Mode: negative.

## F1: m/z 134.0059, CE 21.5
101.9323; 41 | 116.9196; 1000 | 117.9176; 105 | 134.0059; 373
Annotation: Likely inorganic or metal-containing ion. The spectrum may be mixed. Observed at 1.9 min.

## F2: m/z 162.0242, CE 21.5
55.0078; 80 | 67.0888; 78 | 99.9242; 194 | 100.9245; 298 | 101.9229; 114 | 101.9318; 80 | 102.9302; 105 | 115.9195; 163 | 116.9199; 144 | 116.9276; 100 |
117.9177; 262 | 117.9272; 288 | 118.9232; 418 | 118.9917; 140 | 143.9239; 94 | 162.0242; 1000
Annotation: Likely inorganic or metal-containing ion. Observed at 1.8 min.

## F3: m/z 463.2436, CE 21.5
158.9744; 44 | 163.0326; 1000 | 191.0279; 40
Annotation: Best ion formula, uncertain: C28H35N2O2S-. Observed at 1.9 min.
Peak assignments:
- m/z 163.0326 C8H7N2S-
- m/z 191.0279 C9H7N2OS-

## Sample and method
Sample origin: Solanum lycopersicum
MS platform: Thermo Q Exactive Plus Orbitrap
Preparation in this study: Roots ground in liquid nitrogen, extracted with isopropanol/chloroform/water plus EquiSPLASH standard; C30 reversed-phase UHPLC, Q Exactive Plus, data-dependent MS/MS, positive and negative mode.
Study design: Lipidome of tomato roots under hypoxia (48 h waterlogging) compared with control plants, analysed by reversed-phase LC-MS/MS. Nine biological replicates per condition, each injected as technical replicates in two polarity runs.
Run details: extract: isopropanol/chloroform/methanol lipid extraction; strain: Moneymaker; method: C30 reversed phase, negative mode; material: roots; treatment: control (no waterlogging)
Study: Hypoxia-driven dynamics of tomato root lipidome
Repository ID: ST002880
